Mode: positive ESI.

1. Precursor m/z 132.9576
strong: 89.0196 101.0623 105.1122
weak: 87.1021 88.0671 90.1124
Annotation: Reads as inorganic or metal-containing ion. A better scan would help confirm this. Confidence 0.73. RT 10.2 min.

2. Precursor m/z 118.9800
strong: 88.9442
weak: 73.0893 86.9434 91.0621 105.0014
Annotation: Reads as inorganic or metal-containing ion. A better scan would help confirm this. Confidence 0.78. RT 10.2 min.

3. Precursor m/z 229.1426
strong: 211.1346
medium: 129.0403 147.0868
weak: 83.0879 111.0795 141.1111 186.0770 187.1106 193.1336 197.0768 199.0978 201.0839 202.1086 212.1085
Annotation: Tentative composition C12H21O4+. A better scan would help confirm this. Confidence 0.68. RT 10.2 min.
Annotated peaks: 111.0795: C7H11O+; 211.1346: C12H19O3+ (H2O lost)

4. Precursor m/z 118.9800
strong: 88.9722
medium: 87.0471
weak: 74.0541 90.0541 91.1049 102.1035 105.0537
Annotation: Reads as inorganic or metal-containing ion. A better scan would help confirm this. Confidence 0.78. RT 10.2 min.

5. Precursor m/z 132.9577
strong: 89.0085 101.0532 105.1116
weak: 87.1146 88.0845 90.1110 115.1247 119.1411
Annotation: Reads as inorganic or metal-containing ion. A better scan would help confirm this. Confidence 0.76. RT 10.2 min.

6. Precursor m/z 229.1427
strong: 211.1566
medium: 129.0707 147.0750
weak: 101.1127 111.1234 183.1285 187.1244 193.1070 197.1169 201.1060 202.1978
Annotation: Tentative composition C12H21O4+. A better scan would help confirm this. Some main peaks are unassigned, so the spectrum may be mixed. RT 10.2 min.

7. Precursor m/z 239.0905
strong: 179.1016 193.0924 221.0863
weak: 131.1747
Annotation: Tentative composition C12H15O5+. A better scan would help confirm this. Some main peaks are unassigned, so the spectrum may be mixed. RT 10.2 min.

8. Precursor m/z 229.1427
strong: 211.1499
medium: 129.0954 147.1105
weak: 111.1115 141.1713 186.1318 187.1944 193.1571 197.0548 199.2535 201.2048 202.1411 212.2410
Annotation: Tentative composition C12H21O4+. A better scan would help confirm this. Some main peaks are unassigned, so the spectrum may be mixed. RT 10.2 min.

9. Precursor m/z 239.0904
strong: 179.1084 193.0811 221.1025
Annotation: Tentative composition C12H15O5+. A better scan would help confirm this. RT 10.2 min.

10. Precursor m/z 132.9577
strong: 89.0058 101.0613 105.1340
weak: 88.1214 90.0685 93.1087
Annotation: Reads as inorganic or metal-containing ion. A better scan would help confirm this. Confidence 0.75. RT 10.2 min.

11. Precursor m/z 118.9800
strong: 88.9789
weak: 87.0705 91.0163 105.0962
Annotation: Reads as inorganic or metal-containing ion. A better scan would help confirm this. Confidence 0.78. RT 10.2 min.

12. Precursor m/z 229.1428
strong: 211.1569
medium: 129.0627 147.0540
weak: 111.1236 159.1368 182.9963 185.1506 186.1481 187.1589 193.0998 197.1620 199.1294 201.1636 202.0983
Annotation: Composition C12H21O4+; not identified further. A better scan would help confirm this. Some main peaks are unassigned, so the spectrum may be mixed. RT 10.2 min.

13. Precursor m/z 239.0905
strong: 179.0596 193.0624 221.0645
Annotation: Tentative composition C12H15O5+. A better scan would help confirm this. Some main peaks are unassigned, so the spectrum may be mixed. RT 10.2 min.

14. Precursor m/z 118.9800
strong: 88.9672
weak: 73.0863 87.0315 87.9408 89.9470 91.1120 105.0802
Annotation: Reads as inorganic or metal-containing ion. A better scan would help confirm this. Confidence 0.78. RT 10.2 min.

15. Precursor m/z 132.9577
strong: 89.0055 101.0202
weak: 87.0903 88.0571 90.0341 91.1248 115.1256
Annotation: Reads as inorganic or metal-containing ion. A better scan would help confirm this. Confidence 0.75. RT 10.2 min.

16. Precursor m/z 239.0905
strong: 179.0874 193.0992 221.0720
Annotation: Tentative composition C12H15O5+. A better scan would help confirm this. Some main peaks are unassigned, so the spectrum may be mixed. RT 10.3 min.

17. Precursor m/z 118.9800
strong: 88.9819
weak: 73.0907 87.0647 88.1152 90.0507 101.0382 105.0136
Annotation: Reads as inorganic or metal-containing ion. A better scan would help confirm this. Confidence 0.78. RT 10.3 min.

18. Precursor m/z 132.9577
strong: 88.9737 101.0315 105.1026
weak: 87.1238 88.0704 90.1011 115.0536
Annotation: Reads as inorganic or metal-containing ion. A better scan would help confirm this. Confidence 0.73. RT 10.3 min.

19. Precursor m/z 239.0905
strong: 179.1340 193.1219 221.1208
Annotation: Composition C12H15O5+; not identified further. A better scan would help confirm this. Some main peaks are unassigned, so the spectrum may be mixed. RT 10.3 min.

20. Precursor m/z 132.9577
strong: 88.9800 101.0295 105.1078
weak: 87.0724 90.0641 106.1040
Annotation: Reads as inorganic or metal-containing ion. A better scan would help confirm this. Confidence 0.73. RT 10.3 min.

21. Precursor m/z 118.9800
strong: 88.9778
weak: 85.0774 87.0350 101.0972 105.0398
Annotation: Reads as inorganic or metal-containing ion. A better scan would help confirm this. Confidence 0.78. RT 10.3 min.

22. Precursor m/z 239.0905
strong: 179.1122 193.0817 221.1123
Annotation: Tentative composition C12H15O5+. A better scan would help confirm this. Some main peaks are unassigned, so the spectrum may be mixed. RT 10.3 min.

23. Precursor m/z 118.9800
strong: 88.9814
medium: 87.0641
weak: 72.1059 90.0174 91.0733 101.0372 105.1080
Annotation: Reads as inorganic or metal-containing ion. A better scan would help confirm this. Confidence 0.78. RT 10.3 min.

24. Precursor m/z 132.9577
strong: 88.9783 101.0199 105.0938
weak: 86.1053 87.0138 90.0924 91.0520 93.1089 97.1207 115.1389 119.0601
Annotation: Reads as inorganic or metal-containing ion. A better scan would help confirm this. Confidence 0.75. RT 10.3 min.

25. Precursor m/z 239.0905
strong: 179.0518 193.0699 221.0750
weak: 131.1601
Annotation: Composition C12H15O5+; not identified further. A better scan would help confirm this. Some main peaks are unassigned, so the spectrum may be mixed. RT 10.3 min.

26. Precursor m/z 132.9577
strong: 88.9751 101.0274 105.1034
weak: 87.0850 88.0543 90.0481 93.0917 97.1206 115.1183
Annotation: Reads as inorganic or metal-containing ion. A better scan would help confirm this. Confidence 0.67. RT 10.3 min.

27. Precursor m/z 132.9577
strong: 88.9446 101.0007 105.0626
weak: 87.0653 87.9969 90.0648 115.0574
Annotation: Reads as inorganic or metal-containing ion. A better scan would help confirm this. Confidence 0.69. RT 10.3 min.

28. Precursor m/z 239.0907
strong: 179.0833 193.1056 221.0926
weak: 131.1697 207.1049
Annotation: Tentative composition C12H15O5+. A better scan would help confirm this. Some main peaks are unassigned, so the spectrum may be mixed. RT 10.3 min.

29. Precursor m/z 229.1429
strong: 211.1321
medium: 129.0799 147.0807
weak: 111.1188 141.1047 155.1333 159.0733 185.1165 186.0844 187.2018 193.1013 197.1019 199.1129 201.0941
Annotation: Tentative composition C12H21O4+. A better scan would help confirm this. Confidence 0.72. RT 10.3 min.
Annotated peaks: 147.0807: C10H11O+ (C2H10O3 lost); 211.1321: C12H19O3+ (H2O lost)

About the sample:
Species: Homo sapiens
MS platform: LTQ Orbitrap Velos (Thermo Scientific)
Material: maternal plasma
Dataset: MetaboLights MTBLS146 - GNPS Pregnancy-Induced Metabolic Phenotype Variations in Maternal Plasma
Keywords: Homo sapiens
